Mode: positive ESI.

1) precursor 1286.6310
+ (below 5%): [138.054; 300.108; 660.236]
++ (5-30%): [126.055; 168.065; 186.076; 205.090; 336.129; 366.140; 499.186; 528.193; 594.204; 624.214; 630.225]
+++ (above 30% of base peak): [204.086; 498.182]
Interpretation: Tentatively Sarasinoside M, CC(=O)NC1C(OC2COC(OC3CCC4(C)C5=CCC6(C)C(=C(CCC4C3(C)C)O5)CCC6C(C)CC(=O)C=C(C)C)C(OC3OC(COC4OC(CO)C(O)C(O)C4OC4OC(CO)C(O)C(O)C4O)C(O)C(O)C3NC(C)=O)C2O)OC(CO)C(O)C1O or a related isomer (C62H98N2O27, [M+H-H2O]+). What was isolated is the M+1 isotope of that ion. Estimated probability 0.52. Elutes at 6.8 min.

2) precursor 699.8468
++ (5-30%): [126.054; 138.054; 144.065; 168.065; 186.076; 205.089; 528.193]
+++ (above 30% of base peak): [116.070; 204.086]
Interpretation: By mass alone: 144.065 C6H10NO3+, 116.070 C5H10NO2+. No confident formula. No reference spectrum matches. Elutes at 5.2 min.

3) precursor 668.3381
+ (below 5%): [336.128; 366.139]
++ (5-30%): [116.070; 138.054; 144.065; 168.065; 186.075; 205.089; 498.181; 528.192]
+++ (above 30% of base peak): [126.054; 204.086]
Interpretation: By mass alone: 144.065 C6H10NO3+, 116.070 C5H10NO2+. No confident formula. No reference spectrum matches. Elutes at 6.3 min.

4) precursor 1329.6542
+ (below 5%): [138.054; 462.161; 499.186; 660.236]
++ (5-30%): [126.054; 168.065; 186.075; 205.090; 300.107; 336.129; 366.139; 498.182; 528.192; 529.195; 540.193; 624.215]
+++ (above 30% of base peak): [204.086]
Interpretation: C62H102N2NaO27+; most likely C62H102N2O27 as [M+Na]+. No structure assigned. Another ion of the same compound would help confirm this. Estimated probability 0.87. Elutes at 7.1 min.
Peak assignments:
  366.139: C14H24NO10+
  336.129: C13H22NO9+
  300.107: C13H18NO7+
  204.086: C8H14NO5+
  186.075: C8H12NO4+
  168.065: C8H10NO3+
  138.054: C7H8NO2+
  126.054: C6H8NO2+

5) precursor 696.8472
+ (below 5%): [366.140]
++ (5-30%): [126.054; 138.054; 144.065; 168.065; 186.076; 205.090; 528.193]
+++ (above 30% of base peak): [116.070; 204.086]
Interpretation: By mass alone: 144.065 C6H10NO3+, 116.070 C5H10NO2+. No confident formula. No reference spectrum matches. Elutes at 5.2 min.

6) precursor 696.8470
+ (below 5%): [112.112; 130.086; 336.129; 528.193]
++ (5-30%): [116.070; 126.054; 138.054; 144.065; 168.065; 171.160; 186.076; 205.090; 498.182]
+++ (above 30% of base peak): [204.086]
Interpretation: By mass alone: 144.065 C6H10NO3+, 116.070 C5H10NO2+. No confident formula. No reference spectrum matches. Elutes at 5.8 min.

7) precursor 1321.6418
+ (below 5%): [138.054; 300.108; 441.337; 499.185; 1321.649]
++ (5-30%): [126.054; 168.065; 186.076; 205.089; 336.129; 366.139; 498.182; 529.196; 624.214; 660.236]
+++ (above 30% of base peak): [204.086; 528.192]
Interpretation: Composition C62H99N2O28+; not identified further. Likely class: Steroids and steroid derivatives. What was isolated is the M+2 isotope of that ion. Estimated probability 0.97. Elutes at 6.6 min.

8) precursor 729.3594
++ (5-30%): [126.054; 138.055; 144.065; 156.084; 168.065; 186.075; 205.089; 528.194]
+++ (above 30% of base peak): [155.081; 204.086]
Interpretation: Ion formula probably C31H57N2O17+. Estimated probability 0.51. Elutes at 6.4 min.
Peak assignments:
  528.194: C20H34NO15+
  204.086: C8H14NO5+
  186.075: C8H12NO4+
  168.065: C8H10NO3+
  155.081: C7H11N2O2+
  144.065: C6H10NO3+
  138.055: C7H8NO2+
  126.054: C6H8NO2+

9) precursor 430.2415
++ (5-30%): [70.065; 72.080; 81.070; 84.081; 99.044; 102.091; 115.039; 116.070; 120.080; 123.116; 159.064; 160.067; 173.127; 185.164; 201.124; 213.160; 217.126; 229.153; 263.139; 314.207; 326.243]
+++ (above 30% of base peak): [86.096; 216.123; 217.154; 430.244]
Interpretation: Ion formula probably C21H36NO8+. Estimated probability 0.58. Elutes at 5.4 min.
Peak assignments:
  430.244: precursor
  216.123: C10H18NO4+
  159.064: C7H11O4+
  123.116: C9H15+
  120.080: C8H10N+
  116.070: C5H10NO2+
  115.039: C5H7O3+
  102.091: C5H12NO+
  99.044: C5H7O2+
  86.096: C5H12N+
  84.081: C5H10N+
  81.070: C6H9+
  72.080: C4H10N+
  70.065: C4H8N+
Chance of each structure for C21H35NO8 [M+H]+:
  CC1(C)CC(OC(=O)CCCC(=O)O)CC(C)(C)N1CCOC(=O)CCCC(=O)O (in silico): 0.14
  none of these: 0.86

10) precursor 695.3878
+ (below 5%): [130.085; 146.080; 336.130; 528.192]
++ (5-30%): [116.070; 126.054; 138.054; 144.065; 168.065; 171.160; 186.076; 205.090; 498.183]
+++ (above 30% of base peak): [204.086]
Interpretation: By mass alone: 144.065 C6H10NO3+, 116.070 C5H10NO2+. No confident formula. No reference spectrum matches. Elutes at 5.8 min.

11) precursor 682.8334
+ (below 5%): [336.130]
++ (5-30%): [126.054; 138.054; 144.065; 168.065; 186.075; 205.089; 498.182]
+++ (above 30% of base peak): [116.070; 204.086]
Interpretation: By mass alone: 144.065 C6H10NO3+, 116.070 C5H10NO2+. No confident formula. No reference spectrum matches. Elutes at 5.5 min.

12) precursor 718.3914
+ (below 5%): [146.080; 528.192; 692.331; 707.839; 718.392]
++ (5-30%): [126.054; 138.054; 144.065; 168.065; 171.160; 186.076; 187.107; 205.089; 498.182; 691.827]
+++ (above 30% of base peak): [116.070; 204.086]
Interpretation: By mass alone: 144.065 C6H10NO3+, 116.070 C5H10NO2+. No confident formula. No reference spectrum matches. Elutes at 5.4 min.

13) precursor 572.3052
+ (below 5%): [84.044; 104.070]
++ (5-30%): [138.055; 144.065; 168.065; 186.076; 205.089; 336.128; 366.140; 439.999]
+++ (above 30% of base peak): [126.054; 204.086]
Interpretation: Ion formula probably C28H46NO11+. Estimated probability 0.76. Elutes at 7.7 min.
Peak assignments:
  366.140: C14H24NO10+
  336.128: C13H22NO9+
  204.086: C8H14NO5+
  186.076: C8H12NO4+
  168.065: C8H10NO3+
  144.065: C6H10NO3+
  138.055: C7H8NO2+
  126.054: C6H8NO2+
  104.070: C4H10NO2+
  84.044: C4H6NO+

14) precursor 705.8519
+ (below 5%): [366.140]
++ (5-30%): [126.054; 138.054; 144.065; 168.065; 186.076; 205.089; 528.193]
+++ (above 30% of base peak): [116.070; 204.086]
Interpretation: By mass alone: 144.065 C6H10NO3+, 116.070 C5H10NO2+. No confident formula. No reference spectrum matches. Elutes at 5.4 min.

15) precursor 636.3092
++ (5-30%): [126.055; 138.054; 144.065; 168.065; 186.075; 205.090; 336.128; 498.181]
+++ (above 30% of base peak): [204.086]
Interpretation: Ion formula probably C31H46N3O11+. Estimated probability 0.51. Elutes at 6.4 min.
Peak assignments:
  336.128: C13H22NO9+
  204.086: C8H14NO5+
  186.075: C8H12NO4+
  168.065: C8H10NO3+
  144.065: C6H10NO3+
  138.054: C7H8NO2+
  126.055: C6H8NO2+

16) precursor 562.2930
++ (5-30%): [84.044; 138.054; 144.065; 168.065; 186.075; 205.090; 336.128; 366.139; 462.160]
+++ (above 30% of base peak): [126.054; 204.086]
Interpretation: By mass alone: 144.065 C6H10NO3+, 84.044 C4H6NO+. No confident formula. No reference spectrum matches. Elutes at 7.1 min.

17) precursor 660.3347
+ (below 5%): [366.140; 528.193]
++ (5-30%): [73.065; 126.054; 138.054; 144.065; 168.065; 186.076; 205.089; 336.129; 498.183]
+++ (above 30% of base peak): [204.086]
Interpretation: By mass alone: 144.065 C6H10NO3+. Candidate ion formulas, none certain: C28H55NO14P+ 0.10. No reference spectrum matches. Elutes at 6.9 min.

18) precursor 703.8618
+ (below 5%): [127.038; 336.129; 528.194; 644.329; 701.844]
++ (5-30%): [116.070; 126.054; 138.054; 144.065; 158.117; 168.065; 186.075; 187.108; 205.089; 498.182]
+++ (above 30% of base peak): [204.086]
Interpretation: By mass alone: 144.065 C6H10NO3+, 116.070 C5H10NO2+. No confident formula. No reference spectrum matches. Elutes at 6.2 min.

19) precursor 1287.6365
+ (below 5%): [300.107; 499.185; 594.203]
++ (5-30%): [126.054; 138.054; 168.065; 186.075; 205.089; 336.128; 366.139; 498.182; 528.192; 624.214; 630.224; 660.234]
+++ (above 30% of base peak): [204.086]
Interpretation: Tentatively Sarasinoside M, CC(=O)NC1C(OC2COC(OC3CCC4(C)C5=CCC6(C)C(=C(CCC4C3(C)C)O5)CCC6C(C)CC(=O)C=C(C)C)C(OC3OC(COC4OC(CO)C(O)C(O)C4OC4OC(CO)C(O)C(O)C4O)C(O)C(O)C3NC(C)=O)C2O)OC(CO)C(O)C1O or a related isomer (C62H98N2O27, [M+H-H2O]+). What was isolated is the M+2 isotope of that ion. Estimated probability 0.52. Elutes at 6.9 min.

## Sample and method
Organism: Melophlus (sponge)
This injection: method: C18 reversed phase, positive ESI, Bruker ImpactII Qq-TOF; setting: Guam; material: frozen sponge tissue; extract: dichloromethane-methanol (1:1)
Data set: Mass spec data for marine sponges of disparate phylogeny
